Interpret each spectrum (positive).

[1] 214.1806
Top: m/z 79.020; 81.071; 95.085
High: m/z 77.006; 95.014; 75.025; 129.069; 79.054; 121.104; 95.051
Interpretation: Best ion formula, uncertain: C12H24NO2+. tR 153 s.

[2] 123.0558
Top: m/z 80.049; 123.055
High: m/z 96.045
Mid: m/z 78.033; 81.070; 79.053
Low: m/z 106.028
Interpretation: Likely Nicotinamide, NC(=O)c1cccnc1 (C6H6N2O, [M+H]+). Likely class: Pyridines and derivatives. (p = 0.89). tR 162 s.
Peak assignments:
- 78.033 = C5H4N+ (CH3NO lost)
- 80.049 = C5H6N+ (HNCO lost)
- 96.045 = C5H6NO+ (HCN lost)
- 123.055 = C6H7N2O+ (precursor)
Possible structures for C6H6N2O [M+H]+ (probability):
- Nicotinamide, NC(=O)c1cccnc1 (0.89)
- none of these (0.11)

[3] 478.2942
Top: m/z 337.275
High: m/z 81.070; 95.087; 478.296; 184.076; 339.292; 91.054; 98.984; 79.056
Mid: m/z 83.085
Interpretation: Best ion formula, uncertain: C23H45NO7P+. Likely class: Glycerophospholipids. (p = 0.75). tR 176 s.
Peak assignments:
- 81.070 = C6H9+
- 83.085 = C6H11+
- 91.054 = C7H7+
- 95.087 = C7H11+
- 98.984 = H4O4P+
- 337.275 = C21H37O3+
- 339.292 = C21H39O3+
- 478.296 = C23H45NO7P+ (precursor)

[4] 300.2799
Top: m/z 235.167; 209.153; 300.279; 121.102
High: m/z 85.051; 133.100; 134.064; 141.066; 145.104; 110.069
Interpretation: Formula: undetermined. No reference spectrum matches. tR 150 s.

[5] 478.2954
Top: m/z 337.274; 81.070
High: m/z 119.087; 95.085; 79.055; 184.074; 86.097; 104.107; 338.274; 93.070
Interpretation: Best ion formula, uncertain: C23H45NO7P+. (p = 0.58). tR 172 s.
Peak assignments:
- 79.055 = C6H7+
- 81.070 = C6H9+
- 86.097 = C5H12N+
- 93.070 = C7H9+
- 95.085 = C7H11+
- 104.107 = C5H14NO+
- 337.274 = C21H37O3+

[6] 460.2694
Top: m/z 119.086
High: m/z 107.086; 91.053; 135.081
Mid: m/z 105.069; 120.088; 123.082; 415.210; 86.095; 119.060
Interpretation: Ion formula C26H38NO6+; adduct and structure open. A better scan would help confirm this. (p = 0.93). tR 168 s.
Peak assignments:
- 86.095 = C5H12N+
- 91.053 = C7H7+
- 105.069 = C8H9+
- 107.086 = C8H11+
- 119.086 = C9H11+
- 135.081 = C9H11O+
- 415.210 = C24H31O6+ (C2H7N lost)

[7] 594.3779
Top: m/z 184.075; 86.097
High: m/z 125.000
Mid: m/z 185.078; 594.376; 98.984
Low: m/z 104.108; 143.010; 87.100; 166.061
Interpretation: Likely the lipid PC 21:1;O (C29H57NO9P, [M]+). (p = 0.84). tR 189 s.
Peak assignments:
- 86.097 = C5H12N+
- 98.984 = H4O4P+
- 594.376 = C29H57NO9P+ (precursor)

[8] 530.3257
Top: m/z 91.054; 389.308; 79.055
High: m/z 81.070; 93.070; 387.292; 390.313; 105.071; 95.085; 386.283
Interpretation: Ion formula C27H49NO7P+; adduct and structure open. A better scan would help confirm this. (p = 0.94). tR 185 s.
Peak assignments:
- 79.055 = C6H7+
- 81.070 = C6H9+
- 91.054 = C7H7+
- 93.070 = C7H9+
- 95.085 = C7H11+
- 105.071 = C8H9+
- 386.283 = C21H41NO3P+
- 387.292 = C25H39O3+
- 389.308 = C25H41O3+
- 390.313 = C21H45NO3P+

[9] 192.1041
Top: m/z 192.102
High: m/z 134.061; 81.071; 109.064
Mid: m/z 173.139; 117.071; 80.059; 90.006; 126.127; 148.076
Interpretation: Fragments with one fitting formula: 126.127 C8H16N+, 117.071 C9H9+, 81.071 C6H9+. Formula: undetermined. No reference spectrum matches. tR 147 s.

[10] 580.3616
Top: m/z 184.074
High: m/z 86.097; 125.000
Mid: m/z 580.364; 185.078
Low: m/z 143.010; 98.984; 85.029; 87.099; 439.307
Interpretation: Likely formula C28H54NO9P ([M+H]+, ion C28H55NO9P+). Likely class: Glycerophospholipids. (p = 0.93). tR 184 s.
Peak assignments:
- 86.097 = C5H12N+
- 580.364 = C28H55NO9P+ (precursor)

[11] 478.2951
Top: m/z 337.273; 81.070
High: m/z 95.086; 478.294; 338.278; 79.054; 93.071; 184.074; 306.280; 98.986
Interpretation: Best ion formula, uncertain: C23H45NO7P+. Likely class: Glycerophospholipids. (p = 0.64). tR 174 s.
Peak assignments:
- 79.054 = C6H7+
- 81.070 = C6H9+
- 93.071 = C7H9+
- 95.086 = C7H11+
- 306.280 = C20H36NO+
- 337.273 = C21H37O3+
- 478.294 = C23H45NO7P+ (precursor)

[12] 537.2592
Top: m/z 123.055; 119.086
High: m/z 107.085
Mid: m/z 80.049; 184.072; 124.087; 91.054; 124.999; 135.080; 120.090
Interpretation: Fragments with one fitting formula: 119.086 C9H11+, 91.054 C7H7+, 80.049 C5H6N+. Ranked ion formulas (unconfirmed): C30H37N2O7+ 0.08. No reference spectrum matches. tR 169 s.

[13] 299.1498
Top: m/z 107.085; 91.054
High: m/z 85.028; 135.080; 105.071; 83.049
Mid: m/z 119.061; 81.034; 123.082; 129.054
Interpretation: Best ion formula, uncertain: C15H23O6+. A better scan would help confirm this. (p = 0.70). tR 168 s.
Peak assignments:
- 81.034 = C5H5O+
- 83.049 = C5H7O+
- 85.028 = C4H5O2+
- 91.054 = C7H7+
- 107.085 = C8H11+
- 129.054 = C6H9O3+
- 135.080 = C9H11O+

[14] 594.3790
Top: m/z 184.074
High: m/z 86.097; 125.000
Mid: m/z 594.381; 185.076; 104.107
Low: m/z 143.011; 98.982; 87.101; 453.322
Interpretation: Likely the lipid PC 21:1;O (C29H57NO9P, [M]+). (p = 0.84). tR 186 s.
Peak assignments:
- 86.097 = C5H12N+
- 104.107 = C5H14NO+
- 594.381 = C29H57NO9P+ (precursor)

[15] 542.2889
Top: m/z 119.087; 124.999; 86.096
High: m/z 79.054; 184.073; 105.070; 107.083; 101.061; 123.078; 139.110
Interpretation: Fragments with one fitting formula: 119.087 C9H11+, 105.070 C8H9+, 101.061 C5H9O2+, 86.096 C5H12N+, 79.054 C6H7+. Formula: undetermined. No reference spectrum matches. tR 167 s.

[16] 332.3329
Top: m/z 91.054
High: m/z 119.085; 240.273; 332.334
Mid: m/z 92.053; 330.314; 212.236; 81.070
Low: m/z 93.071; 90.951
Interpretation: Likely Benzyl-dimethyl-tetradecylammonium, CCCCCCCCCCCCCC[N+](C)(C)Cc1ccccc1 or a close isomer (C23H42N, [M]+). Likely class: Benzene and substituted derivatives. A better scan would help confirm this. (p = 0.81). tR 190 s.
Peak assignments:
- 81.070 = C6H9+
- 91.054 = C7H7+
- 119.085 = C9H11+
- 212.236 = C14H30N+
- 332.334 = C23H42N+ (precursor)
Possible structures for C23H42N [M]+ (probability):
- Benzyl-dimethyl-tetradecylammonium, CCCCCCCCCCCCCC[N+](C)(C)Cc1ccccc1 (0.27)
- none of these (0.73)

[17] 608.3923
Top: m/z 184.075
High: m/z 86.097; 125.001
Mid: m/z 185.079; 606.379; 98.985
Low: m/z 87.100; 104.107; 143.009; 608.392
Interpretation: Tentatively the lipid PC 22:1;O (C30H58NO9P, [M+H]+). (p = 0.65). tR 190 s.
Peak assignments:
- 86.097 = C5H12N+
- 98.985 = H4O4P+
- 608.392 = C30H59NO9P+ (precursor)

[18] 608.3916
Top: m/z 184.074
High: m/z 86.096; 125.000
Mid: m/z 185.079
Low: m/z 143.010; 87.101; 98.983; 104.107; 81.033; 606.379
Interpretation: Tentatively the lipid PC 22:1;O (C30H58NO9P, [M+H]+). (p = 0.65). tR 188 s.
Peak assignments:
- 86.096 = C5H12N+

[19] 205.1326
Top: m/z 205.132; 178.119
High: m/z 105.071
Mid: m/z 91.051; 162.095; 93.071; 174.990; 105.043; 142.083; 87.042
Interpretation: Best ion formula, uncertain: C12H17N2O+. A better scan would help confirm this. tR 152 s.

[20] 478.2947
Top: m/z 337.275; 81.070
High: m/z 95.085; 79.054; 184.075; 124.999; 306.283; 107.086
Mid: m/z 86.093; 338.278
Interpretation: Best ion formula, uncertain: C23H45NO7P+. Likely class: Glycerophospholipids. (p = 0.83). tR 173 s.
Peak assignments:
- 79.054 = C6H7+
- 81.070 = C6H9+
- 95.085 = C7H11+
- 107.086 = C8H11+
- 337.275 = C21H37O3+

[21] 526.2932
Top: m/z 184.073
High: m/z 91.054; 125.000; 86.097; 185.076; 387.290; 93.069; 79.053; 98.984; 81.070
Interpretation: Best ion formula, uncertain: C27H45NO7P+. (p = 0.52). tR 179 s.
Peak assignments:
- 79.053 = C6H7+
- 81.070 = C6H9+
- 86.097 = C5H12N+
- 91.054 = C7H7+
- 93.069 = C7H9+
- 98.984 = H4O4P+
- 387.290 = C25H39O3+

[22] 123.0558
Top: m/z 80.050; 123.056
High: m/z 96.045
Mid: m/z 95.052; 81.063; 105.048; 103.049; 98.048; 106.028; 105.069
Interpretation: Likely Nicotinamide, NC(=O)c1cccnc1 (C6H6N2O, [M+H]+). Likely class: Pyridines and derivatives. (p = 0.87). tR 165 s.
Peak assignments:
- 80.050 = C5H6N+ (HNCO lost)
- 96.045 = C5H6NO+ (HCN lost)
- 106.028 = C6H4NO+ (NH3 lost)
- 123.056 = C6H7N2O+ (precursor)
Possible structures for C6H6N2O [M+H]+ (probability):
- Nicotinamide, NC(=O)c1cccnc1 (0.87)
- none of these (0.13)

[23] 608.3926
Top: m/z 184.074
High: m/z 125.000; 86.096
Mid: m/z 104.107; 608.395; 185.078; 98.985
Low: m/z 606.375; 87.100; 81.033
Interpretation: Tentatively the lipid PC 22:1;O (C30H58NO9P, [M+H]+). (p = 0.65). tR 187 s.
Peak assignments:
- 86.096 = C5H12N+
- 98.985 = H4O4P+
- 104.107 = C5H14NO+
- 608.395 = C30H59NO9P+ (precursor)

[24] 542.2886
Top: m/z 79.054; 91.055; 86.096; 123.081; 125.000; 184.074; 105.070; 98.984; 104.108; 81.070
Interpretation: Tentatively the lipid PE 22:5 (C27H44NO8P, [M+H]+). (p = 0.51). tR 163 s.
Peak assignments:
- 79.054 = C6H7+
- 81.070 = C6H9+
- 86.096 = C5H12N+
- 91.055 = C7H7+
- 98.984 = H4O4P+
- 104.108 = C5H14NO+
- 105.070 = C8H9+
- 123.081 = C8H11O+

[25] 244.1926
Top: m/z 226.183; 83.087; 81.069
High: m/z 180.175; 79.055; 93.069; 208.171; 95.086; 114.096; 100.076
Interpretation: Best ion formula, uncertain: C13H26NO3+. (p = 0.69). tR 153 s.
Peak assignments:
- 79.055 = C6H7+
- 81.069 = C6H9+
- 83.087 = C6H11+
- 93.069 = C7H9+
- 95.086 = C7H11+
- 100.076 = C5H10NO+
- 180.175 = C12H22N+ (CH2O2 + H2O lost)
- 208.171 = C13H22NO+ (2 H2O lost)

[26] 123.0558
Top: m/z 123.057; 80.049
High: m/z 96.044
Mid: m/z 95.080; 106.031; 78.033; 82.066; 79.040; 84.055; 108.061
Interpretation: Likely Nicotinamide, NC(=O)c1cccnc1 (C6H6N2O, [M+H]+). Likely class: Pyridines and derivatives. A better scan would help confirm this. (p = 0.83). tR 160 s.
Peak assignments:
- 78.033 = C5H4N+ (CH3NO lost)
- 80.049 = C5H6N+ (HNCO lost)
- 96.044 = C5H6NO+ (HCN lost)
- 123.057 = C6H7N2O+ (precursor)
Possible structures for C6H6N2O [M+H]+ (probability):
- Nicotinamide, NC(=O)c1cccnc1 (0.83)
- none of these (0.17)

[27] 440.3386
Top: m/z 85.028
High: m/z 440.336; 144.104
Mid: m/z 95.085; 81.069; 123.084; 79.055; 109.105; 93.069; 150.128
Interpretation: Ion formula C25H46NO5+; adduct and structure open. A better scan would help confirm this. (p = 0.95). tR 165 s.
Peak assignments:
- 79.055 = C6H7+
- 81.069 = C6H9+
- 85.028 = C4H5O2+
- 93.069 = C7H9+
- 95.085 = C7H11+
- 150.128 = C10H16N+
- 440.336 = C25H46NO5+ (precursor)

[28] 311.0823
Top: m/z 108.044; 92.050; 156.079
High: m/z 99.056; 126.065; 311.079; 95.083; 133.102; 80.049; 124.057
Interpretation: Tentatively Sulfadimethoxine, COc1cc(NS(=O)(=O)c2ccc(N)cc2)nc(OC)n1 (C12H14N4O4S, [M+H]+). Likely class: Benzene and substituted derivatives. (p = 0.58). tR 187 s.
Peak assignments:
- 80.049 = C5H6N+
- 92.050 = C6H6N+
- 99.056 = C4H7N2O+
- 108.044 = C6H6NO+
- 133.102 = C10H13+
- 311.079 = C12H15N4O4S+ (precursor)
Possible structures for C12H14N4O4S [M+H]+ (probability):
- Sulfadimethoxine, COc1cc(NS(=O)(=O)c2ccc(N)cc2)nc(OC)n1 (0.58)
- Sulfadoxine, COc1ncnc(NS(=O)(=O)c2ccc(N)cc2)c1OC (0.10)
- none of these (0.32)

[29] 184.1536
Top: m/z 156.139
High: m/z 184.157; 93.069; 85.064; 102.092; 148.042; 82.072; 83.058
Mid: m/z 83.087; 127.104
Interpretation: Formula: undetermined. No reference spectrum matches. tR 149 s.

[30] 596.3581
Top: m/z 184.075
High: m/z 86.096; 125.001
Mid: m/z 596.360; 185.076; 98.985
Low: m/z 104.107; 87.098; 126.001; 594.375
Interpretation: Likely the lipid PC 20:1;O2 (C28H54NO10P, [M+H]+). (p = 0.78). tR 184 s.
Peak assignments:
- 86.096 = C5H12N+
- 98.985 = H4O4P+
- 596.360 = C28H55NO10P+ (precursor)

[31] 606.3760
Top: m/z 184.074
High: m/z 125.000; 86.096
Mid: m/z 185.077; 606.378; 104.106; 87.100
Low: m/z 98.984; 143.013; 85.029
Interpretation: Tentatively the lipid PC 22:2;O (C30H56NO9P, [M+H]+). (p = 0.55). tR 192 s.
Peak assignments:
- 86.096 = C5H12N+
- 104.106 = C5H14NO+
- 606.378 = C30H57NO9P+ (precursor)

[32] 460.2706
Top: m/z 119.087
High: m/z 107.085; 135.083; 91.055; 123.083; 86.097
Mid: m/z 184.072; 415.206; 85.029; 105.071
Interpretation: Best ion formula, uncertain: C26H38NO6+. Some main peaks are unassigned, so the spectrum may be mixed. tR 171 s.

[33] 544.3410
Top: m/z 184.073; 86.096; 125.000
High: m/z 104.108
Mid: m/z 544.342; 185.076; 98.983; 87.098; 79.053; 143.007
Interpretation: Tentatively the lipid LPC 20:4 (C28H50NO7P, [M+H]+). (p = 0.60). tR 180 s.
Peak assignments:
- 86.096 = C5H12N+
- 104.108 = C5H14NO+
- 544.342 = C28H51NO7P+ (precursor)

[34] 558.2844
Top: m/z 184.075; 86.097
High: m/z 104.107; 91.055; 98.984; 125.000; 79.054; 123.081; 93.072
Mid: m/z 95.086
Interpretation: Fragments with one fitting formula: 104.107 C5H14NO+, 95.086 C7H11+, 91.055 C7H7+, 86.097 C5H12N+, 79.054 C6H7+. Commonly read as 104.107 (choline), 91.055 (benzyl or tropylium), though other structures fit. Formula: undetermined. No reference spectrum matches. tR 159 s.

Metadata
Species: Mus musculus
Mass spectrometer: maXis
Health: uninfected control
Material: heart tissue
Study: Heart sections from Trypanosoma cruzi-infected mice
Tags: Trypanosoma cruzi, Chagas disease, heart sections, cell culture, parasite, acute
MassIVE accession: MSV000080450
